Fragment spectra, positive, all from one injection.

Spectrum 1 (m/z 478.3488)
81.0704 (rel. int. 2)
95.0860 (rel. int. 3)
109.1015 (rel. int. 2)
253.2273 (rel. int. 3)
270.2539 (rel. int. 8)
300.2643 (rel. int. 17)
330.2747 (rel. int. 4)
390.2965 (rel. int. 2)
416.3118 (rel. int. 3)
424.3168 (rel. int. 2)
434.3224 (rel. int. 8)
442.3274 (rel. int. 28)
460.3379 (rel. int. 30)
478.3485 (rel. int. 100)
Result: Low-mass fragments fit 109.1015 C8H13+, 95.0860 C7H11+, 81.0704 C6H9+. Candidate ion formulas, none certain: C23H48N3O7+ 0.33. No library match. RT = 5.8 min

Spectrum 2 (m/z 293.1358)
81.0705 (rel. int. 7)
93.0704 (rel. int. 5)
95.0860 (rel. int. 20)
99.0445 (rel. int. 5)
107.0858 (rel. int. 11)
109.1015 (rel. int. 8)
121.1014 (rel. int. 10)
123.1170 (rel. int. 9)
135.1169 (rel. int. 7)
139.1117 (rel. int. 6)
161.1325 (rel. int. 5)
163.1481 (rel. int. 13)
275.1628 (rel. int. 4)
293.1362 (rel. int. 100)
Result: C14H22NaO5+; most likely C14H22O5 as [M+Na]+. No structure assigned. (p = 0.85). RT = 5.9 min.
Peak assignments: 81.0705: C6H9+; 93.0704: C7H9+; 95.0860: C7H11+; 99.0445: C5H7O2+; 107.0858: C8H11+; 109.1015: C8H13+; 123.1170: C9H15+; 135.1169: C10H15+; 139.1117: C9H15O+; 161.1325: C12H17+; 163.1481: C12H19+; 293.1362: C14H22NaO5+ (precursor)

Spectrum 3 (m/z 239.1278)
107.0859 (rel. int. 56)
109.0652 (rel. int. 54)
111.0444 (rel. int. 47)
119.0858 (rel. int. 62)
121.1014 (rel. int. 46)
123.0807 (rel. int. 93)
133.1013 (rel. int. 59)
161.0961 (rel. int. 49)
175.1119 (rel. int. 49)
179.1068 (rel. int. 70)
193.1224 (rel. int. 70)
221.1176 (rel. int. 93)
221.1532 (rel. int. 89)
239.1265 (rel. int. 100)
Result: Neutral losses: H2O to 221.1176, CH2O2 to 193.1224, C2H4O2 to 179.1068, C5H8O4 to 107.0859. Low-mass fragments fit 161.0961 C11H13O+, 119.0858 C9H11+, 111.0444 C6H7O2+, 109.0652 C7H9O+, 107.0859 C8H11+. No confident formula. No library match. RT = 5.8 min

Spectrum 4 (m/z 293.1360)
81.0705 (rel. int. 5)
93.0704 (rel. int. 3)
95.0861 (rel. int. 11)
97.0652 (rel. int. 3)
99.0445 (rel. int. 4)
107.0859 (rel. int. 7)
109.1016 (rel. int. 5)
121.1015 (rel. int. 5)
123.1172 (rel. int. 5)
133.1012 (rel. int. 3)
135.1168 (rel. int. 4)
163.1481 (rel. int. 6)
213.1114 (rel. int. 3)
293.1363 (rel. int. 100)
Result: C14H22NaO5+; most likely C14H22O5 as [M+Na]+. No structure assigned. (p = 0.85). RT = 5.7 min.
Peak assignments: 81.0705: C6H9+; 93.0704: C7H9+; 95.0861: C7H11+; 97.0652: C6H9O+; 99.0445: C5H7O2+; 107.0859: C8H11+; 109.1016: C8H13+; 123.1172: C9H15+; 135.1168: C10H15+; 163.1481: C12H19+; 293.1363: C14H22NaO5+ (precursor)

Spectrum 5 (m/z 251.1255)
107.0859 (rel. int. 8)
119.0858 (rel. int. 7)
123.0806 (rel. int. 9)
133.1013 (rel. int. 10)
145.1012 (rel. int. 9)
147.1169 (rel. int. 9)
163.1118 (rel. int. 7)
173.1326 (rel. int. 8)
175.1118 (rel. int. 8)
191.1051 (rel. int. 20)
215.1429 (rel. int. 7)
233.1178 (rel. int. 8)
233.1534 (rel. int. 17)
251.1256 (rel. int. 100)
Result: C12H20NaO4+; most likely C12H20O4 as [M+Na]+. No structure assigned. (p = 0.87). RT = 5.7 min.
Peak assignments: 107.0859: C8H11+; 119.0858: C9H11+; 145.1012: C11H13+; 147.1169: C11H15+; 163.1118: C11H15O+ (loss of CH5NaO3); 175.1118: C12H15O+ (loss of H5NaO3); 191.1051: C10H16NaO2+ (loss of C2H4O2); 251.1256: C12H20NaO4+ (precursor)

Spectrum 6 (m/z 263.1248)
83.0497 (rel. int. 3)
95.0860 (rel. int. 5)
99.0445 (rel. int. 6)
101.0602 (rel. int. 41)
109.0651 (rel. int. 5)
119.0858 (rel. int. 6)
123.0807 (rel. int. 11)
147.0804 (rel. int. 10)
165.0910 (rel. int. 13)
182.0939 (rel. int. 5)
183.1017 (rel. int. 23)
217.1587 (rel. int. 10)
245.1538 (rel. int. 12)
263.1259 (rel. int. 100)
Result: Tentative composition C13H20NaO4+. Another ion of the same compound would help confirm this. (p = 0.79). RT = 5.8 min.
Peak assignments: 83.0497: C5H7O+; 95.0860: C7H11+; 99.0445: C5H7O2+; 101.0602: C5H9O2+; 109.0651: C7H9O+; 119.0858: C9H11+; 147.0804: C10H11O+; 165.0910: C10H13O2+ (loss of C3H7NaO2); 182.0939: C10H14O3+•; 183.1017: C10H15O3+ (loss of C3H5NaO); 263.1259: C13H20NaO4+ (precursor)

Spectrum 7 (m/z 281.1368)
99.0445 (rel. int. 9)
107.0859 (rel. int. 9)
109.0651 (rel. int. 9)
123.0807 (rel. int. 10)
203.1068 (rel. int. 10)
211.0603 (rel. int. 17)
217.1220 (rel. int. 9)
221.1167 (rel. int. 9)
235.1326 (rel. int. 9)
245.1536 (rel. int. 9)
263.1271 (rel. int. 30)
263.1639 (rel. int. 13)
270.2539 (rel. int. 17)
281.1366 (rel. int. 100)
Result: Neutral losses: H2O to 263.1271, CH2O2 to 235.1326, C2H4O2 to 221.1167, CH2O2 + H2O to 217.1220. Low-mass fragments fit 109.0651 C7H9O+, 107.0859 C8H11+, 99.0445 C5H7O2+. No confident formula. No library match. RT = 5.8 min

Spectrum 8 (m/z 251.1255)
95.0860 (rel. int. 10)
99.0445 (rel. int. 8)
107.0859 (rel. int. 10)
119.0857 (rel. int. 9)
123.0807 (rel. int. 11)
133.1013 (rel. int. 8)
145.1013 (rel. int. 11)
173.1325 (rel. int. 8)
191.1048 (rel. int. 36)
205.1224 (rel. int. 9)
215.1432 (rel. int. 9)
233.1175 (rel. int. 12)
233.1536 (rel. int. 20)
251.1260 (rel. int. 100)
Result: C12H20NaO4+; most likely C12H20O4 as [M+Na]+. No structure assigned. (p = 0.88). RT = 5.9 min.
Peak assignments: 95.0860: C7H11+; 99.0445: C5H7O2+; 107.0859: C8H11+; 119.0857: C9H11+; 145.1013: C11H13+; 191.1048: C10H16NaO2+ (loss of C2H4O2); 251.1260: C12H20NaO4+ (precursor)

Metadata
Organism listed for the study: Lingulodinium
MS platform: Q Exactive
Sample metadata: material: sea spray aerosol (PPL extracted); setting: coastal pier, red tide bloom; method: positive mode
Study: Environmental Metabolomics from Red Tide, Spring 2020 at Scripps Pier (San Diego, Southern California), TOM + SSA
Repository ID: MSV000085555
